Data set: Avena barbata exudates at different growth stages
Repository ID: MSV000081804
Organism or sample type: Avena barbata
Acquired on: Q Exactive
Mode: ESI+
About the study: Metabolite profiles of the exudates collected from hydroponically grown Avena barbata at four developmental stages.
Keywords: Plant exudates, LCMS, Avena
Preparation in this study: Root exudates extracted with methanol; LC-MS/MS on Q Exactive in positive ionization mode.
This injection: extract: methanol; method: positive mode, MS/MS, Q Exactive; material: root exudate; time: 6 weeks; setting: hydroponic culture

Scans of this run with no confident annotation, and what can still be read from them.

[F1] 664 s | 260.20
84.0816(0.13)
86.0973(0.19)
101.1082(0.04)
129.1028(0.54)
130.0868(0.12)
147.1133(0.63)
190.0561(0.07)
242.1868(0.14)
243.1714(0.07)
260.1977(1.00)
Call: Fragments with one fitting formula: 86.0973 C5H12N+, 84.0816 C5H10N+. Possible markers: 86.0973 (leucine or isoleucine immonium), 84.0816 (lysine or pipecolate immonium).

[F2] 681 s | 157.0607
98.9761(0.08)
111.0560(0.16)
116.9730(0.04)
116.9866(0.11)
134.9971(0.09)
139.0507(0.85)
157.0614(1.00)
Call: Fragments with one fitting formula: 139.0507 C6H7N2O2+, 111.0560 C5H7N2O+.

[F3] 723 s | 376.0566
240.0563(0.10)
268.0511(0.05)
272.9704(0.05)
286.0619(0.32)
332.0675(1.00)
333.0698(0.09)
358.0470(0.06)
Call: No annotation.

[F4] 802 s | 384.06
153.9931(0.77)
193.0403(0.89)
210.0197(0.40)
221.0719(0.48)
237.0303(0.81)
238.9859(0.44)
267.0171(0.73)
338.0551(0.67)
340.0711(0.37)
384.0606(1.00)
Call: Probably not a sample metabolite as such: iron adduct ion, FeC14H20N2O7+. Estimated probability 0.76.

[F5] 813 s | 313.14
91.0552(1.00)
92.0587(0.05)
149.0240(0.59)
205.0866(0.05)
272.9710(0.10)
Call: Fragments with one fitting formula: 91.0552 C7H7+. Possible markers: 91.0552 (benzyl or tropylium).

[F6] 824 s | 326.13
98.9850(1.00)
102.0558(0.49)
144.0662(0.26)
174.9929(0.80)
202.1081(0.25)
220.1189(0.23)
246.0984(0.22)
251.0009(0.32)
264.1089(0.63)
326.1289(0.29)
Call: Fragments with one fitting formula: 102.0558 C4H8NO2+.

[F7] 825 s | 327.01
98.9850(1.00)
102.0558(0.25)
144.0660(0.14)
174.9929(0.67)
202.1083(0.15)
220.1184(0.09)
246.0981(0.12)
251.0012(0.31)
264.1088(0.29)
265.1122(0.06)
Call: Fragments with one fitting formula: 102.0558 C4H8NO2+.

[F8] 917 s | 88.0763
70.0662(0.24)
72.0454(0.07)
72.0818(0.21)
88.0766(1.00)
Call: Fragments with one fitting formula: 72.0818 C4H10N+, 72.0454 C3H6NO+, 70.0662 C4H8N+. Possible markers: 70.0662 (proline immonium).

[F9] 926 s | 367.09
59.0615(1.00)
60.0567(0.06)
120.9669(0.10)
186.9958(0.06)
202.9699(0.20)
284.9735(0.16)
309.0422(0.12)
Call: Fragments with one fitting formula: 59.0615 C2H7N2+.

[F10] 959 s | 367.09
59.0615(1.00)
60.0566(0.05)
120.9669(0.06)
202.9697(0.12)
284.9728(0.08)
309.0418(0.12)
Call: Fragments with one fitting formula: 59.0615 C2H7N2+.

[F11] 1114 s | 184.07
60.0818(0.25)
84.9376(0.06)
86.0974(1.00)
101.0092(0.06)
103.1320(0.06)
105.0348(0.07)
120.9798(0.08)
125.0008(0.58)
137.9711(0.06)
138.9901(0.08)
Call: Fragments with one fitting formula: 60.0818 C3H10N+.

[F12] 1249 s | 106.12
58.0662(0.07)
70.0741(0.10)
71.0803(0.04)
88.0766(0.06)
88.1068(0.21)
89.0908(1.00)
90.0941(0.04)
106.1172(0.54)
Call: No confident match or formula.

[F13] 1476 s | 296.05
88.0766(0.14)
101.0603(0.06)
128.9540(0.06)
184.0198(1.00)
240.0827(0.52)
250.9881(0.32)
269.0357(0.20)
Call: Fragments with one fitting formula: 88.0766 C4H10NO+.

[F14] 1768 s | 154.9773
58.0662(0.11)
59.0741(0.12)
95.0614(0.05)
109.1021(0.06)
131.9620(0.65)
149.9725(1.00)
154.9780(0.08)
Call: Unknown.

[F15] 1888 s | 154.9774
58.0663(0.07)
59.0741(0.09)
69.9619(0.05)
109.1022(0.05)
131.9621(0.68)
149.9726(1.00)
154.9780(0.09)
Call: Not annotated.

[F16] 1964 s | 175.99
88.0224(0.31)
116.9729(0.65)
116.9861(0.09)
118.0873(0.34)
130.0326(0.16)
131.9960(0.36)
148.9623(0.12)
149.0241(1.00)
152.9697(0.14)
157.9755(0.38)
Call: No confident match or formula.

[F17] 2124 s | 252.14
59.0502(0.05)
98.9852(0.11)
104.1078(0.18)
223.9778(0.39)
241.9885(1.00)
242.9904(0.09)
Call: Fragments with one fitting formula: 104.1078 C5H14NO+, 59.0502 C3H7O+. Possible markers: 104.1078 (choline).

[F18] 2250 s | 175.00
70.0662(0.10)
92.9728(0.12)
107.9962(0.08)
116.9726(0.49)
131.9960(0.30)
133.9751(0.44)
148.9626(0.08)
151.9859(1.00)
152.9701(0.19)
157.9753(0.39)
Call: Likely inorganic or metal-containing ion. Estimated probability 0.80.

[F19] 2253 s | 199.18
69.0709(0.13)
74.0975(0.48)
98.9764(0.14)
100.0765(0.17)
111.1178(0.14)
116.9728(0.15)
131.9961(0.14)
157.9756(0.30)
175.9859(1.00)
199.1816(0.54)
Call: Fragments with one fitting formula: 111.1178 C8H15+, 100.0765 C5H10NO+, 74.0975 C4H12N+, 69.0709 C5H9+.

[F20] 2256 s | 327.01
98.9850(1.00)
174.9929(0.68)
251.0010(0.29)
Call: Not annotated.

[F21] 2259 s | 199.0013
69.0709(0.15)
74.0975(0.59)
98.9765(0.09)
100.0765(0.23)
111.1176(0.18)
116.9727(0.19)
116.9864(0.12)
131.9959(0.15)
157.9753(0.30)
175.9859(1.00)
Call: Likely metal adduct ion. Estimated probability 0.70.

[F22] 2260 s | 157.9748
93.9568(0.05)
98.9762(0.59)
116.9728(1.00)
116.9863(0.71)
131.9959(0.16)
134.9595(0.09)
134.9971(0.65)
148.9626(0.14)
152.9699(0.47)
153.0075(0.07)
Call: Likely inorganic or metal-containing ion. Estimated probability 0.80.

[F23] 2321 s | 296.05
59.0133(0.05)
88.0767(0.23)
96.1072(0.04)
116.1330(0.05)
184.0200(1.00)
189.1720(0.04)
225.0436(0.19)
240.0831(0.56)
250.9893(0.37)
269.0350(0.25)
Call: Fragments with one fitting formula: 88.0767 C4H10NO+, 59.0133 C2H3O2+.

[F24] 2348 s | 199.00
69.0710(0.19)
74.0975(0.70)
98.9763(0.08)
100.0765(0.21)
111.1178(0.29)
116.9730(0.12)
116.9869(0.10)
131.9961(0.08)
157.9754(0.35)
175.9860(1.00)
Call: Likely metal adduct ion. Estimated probability 0.70.
